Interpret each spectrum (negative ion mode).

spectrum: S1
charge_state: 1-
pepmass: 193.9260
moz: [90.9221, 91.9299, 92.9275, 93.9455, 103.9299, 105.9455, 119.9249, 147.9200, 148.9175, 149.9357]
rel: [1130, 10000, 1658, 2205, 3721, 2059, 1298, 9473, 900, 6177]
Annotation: Likely inorganic or metal-containing ion. Observed at 295 s. Collision energy 21.5.

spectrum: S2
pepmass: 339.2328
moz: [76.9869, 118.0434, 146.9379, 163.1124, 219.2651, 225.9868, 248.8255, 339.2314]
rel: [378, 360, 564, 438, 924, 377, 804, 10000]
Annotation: The ion is C23H31O2-. A better scan would help confirm this. Observed at 295 s. Collision energy 21.5.

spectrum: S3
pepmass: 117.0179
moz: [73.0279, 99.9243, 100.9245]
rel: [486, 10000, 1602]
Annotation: Likely inorganic or metal-containing ion. The spectrum may be mixed. Observed at 295 s. Collision energy 21.5.

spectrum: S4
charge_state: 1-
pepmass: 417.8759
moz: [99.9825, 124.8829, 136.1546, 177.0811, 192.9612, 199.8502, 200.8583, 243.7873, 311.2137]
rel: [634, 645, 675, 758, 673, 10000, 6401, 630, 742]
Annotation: Likely inorganic or metal-containing ion. Observed at 294 s. Collision energy 21.5.

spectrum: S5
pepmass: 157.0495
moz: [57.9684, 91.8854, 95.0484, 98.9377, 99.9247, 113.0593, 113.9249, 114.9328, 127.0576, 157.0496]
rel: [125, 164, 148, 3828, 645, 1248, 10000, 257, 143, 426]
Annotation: Likely inorganic or metal-containing ion. The spectrum may be mixed. Observed at 294 s. Collision energy 21.5.

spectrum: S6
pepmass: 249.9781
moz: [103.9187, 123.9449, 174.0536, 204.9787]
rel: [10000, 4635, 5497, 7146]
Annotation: Likely inorganic or metal-containing ion. The spectrum may be mixed. Observed at 295 s. Collision energy 21.5.

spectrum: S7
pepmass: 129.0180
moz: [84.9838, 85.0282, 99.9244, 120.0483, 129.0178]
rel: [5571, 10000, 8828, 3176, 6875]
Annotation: Likely inorganic or metal-containing ion. A better scan would help confirm this. The spectrum may be mixed. Observed at 293 s. Collision energy 21.5.

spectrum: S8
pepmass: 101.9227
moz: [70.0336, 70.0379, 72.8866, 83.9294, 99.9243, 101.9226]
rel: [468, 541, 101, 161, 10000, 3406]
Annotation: Likely inorganic or metal-containing ion. A better scan would help confirm this. The spectrum may be mixed. Observed at 294 s. Collision energy 21.5.

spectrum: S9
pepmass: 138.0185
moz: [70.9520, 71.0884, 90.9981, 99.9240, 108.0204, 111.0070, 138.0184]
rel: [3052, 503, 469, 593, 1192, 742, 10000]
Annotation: Likely inorganic or metal-containing ion. A better scan would help confirm this. Observed at 293 s. Collision energy 21.5.

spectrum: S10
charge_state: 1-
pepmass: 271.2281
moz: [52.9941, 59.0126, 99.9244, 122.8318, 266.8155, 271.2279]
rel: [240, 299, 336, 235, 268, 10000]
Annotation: Tentative composition C16H31O3-. Observed at 293 s. Collision energy 21.5.

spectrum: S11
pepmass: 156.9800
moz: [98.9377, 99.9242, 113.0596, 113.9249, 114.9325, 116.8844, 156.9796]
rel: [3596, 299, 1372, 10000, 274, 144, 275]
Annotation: Likely inorganic or metal-containing ion. Observed at 293 s. Collision energy 21.5.

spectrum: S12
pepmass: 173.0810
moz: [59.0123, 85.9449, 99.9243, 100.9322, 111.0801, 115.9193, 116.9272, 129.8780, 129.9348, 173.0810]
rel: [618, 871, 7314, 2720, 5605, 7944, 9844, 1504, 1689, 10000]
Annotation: Likely inorganic or metal-containing ion. Observed at 294 s. Collision energy 21.5.

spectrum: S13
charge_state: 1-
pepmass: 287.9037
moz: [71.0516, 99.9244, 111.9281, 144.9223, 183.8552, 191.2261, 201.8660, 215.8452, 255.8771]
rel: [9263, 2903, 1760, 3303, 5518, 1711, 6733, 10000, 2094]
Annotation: Likely inorganic or metal-containing ion. Observed at 293 s. Collision energy 21.5.

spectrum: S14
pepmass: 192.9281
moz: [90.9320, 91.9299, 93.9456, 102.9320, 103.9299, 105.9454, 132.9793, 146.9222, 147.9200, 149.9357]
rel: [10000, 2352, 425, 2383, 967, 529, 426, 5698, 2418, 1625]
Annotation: Likely inorganic or metal-containing ion. Observed at 295 s. Collision energy 21.5.

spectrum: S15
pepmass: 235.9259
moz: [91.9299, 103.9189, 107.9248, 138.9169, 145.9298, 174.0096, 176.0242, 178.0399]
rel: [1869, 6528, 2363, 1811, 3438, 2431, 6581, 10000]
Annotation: Likely inorganic or metal-containing ion. A better scan would help confirm this. Observed at 294 s. Collision energy 21.5.

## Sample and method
Source: Solanum lycopersicum
Acquired on: Thermo Q Exactive Plus Orbitrap
Study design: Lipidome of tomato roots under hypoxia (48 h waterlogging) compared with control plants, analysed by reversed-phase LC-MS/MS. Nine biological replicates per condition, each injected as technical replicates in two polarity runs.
Material: roots
Strain: Moneymaker
Method: C30 reversed phase, negative mode
Extract: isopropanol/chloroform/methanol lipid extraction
Treatment: control (no waterlogging)
Project: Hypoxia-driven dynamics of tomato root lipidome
